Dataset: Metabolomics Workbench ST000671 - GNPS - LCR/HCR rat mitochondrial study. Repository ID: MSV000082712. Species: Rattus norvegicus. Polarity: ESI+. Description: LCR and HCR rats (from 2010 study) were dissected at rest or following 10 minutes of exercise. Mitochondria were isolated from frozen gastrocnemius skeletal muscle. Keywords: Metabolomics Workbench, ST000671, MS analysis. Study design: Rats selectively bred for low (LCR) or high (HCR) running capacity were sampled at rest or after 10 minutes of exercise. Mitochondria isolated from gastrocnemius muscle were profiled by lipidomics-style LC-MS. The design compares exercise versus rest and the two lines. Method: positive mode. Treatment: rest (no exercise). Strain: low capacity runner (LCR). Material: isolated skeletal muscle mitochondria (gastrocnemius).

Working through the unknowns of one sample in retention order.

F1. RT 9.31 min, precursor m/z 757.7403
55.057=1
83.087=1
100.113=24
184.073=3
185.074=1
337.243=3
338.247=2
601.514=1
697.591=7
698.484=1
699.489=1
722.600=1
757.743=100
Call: By mass alone: 100.113 C6H14N+, 83.087 C6H11+.

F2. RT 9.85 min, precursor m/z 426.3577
88.113=52 C5H14N+
100.113=44 C6H14N+
354.880=12
426.360=100 C25H48NO4+ (precursor)
Call: Tentative composition C25H48NO4+. Estimated probability 0.87.

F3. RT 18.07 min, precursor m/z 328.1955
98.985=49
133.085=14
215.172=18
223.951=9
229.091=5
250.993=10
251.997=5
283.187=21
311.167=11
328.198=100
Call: Tentative composition C13H30NO8+. This scan alone may not settle the call.

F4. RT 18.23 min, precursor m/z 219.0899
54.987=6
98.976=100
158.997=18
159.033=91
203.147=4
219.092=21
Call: Likely metal adduct ion. Estimated probability 0.71.

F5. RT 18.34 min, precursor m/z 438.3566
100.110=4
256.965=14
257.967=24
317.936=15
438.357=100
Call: Tentative composition C26H48NO4+.
